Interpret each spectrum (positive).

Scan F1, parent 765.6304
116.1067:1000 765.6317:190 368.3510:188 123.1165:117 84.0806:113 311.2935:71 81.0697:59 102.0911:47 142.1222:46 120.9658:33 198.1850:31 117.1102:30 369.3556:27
Fragments with one fitting formula: 123.1165 C9H15+, 116.1067 C6H14NO+, 84.0806 C5H10N+, 81.0697 C6H9+. RT = 12.1 min

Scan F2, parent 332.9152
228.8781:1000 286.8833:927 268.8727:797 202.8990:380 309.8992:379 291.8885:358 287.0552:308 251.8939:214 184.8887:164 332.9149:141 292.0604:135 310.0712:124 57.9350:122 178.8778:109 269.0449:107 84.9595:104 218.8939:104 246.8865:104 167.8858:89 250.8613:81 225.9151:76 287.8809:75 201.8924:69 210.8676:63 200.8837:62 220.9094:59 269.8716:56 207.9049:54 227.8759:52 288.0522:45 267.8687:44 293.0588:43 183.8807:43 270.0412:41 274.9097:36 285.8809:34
Reads as inorganic or metal-containing ion. RT = 12.1 min

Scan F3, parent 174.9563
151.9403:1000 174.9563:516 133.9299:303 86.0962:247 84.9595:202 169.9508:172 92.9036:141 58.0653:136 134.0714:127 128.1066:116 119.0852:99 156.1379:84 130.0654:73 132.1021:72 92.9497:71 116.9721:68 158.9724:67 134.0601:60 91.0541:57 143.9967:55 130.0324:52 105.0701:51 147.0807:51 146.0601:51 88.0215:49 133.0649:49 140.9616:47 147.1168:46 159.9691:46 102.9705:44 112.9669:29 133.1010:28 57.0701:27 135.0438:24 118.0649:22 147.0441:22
Reads as inorganic or metal-containing ion. A better scan would help confirm this. RT = 12.1 min

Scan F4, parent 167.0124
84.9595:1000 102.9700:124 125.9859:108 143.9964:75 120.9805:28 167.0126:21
Reads as inorganic or metal-containing ion. RT = 12.2 min

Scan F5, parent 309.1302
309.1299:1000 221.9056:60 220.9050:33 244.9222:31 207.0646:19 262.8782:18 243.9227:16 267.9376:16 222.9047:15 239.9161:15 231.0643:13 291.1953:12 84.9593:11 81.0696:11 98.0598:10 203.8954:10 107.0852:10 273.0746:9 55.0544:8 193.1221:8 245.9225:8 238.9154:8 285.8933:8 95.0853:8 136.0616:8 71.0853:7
Best ion formula, uncertain: C14H22NaO6+. A better scan would help confirm this. RT = 12.2 min

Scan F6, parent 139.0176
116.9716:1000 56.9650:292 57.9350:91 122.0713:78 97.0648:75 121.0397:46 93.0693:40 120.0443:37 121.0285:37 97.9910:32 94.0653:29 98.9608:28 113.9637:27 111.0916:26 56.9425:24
Reads as inorganic or metal-containing ion. RT = 12.2 min

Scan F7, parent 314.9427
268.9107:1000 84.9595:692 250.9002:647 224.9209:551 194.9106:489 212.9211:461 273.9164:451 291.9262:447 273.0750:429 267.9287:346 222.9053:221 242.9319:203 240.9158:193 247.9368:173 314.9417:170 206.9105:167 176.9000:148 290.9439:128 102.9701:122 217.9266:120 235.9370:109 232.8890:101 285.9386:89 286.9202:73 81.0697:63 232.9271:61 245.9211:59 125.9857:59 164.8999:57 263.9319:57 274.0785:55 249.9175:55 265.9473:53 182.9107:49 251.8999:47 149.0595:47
Reads as inorganic or metal-containing ion. RT = 12.2 min

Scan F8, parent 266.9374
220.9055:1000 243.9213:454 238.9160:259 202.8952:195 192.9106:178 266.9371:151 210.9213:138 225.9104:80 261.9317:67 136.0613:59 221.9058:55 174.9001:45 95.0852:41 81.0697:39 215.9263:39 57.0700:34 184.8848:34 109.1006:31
Reads as inorganic or metal-containing ion. RT = 12.2 min

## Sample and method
Organism: Alternaria
Instrument: Q Exactive
Sample: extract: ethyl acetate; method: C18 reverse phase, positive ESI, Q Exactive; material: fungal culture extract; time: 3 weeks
Dataset: Chemical and Genetic Fungal Diversity
Tags: LCMS, ALTERNARIA
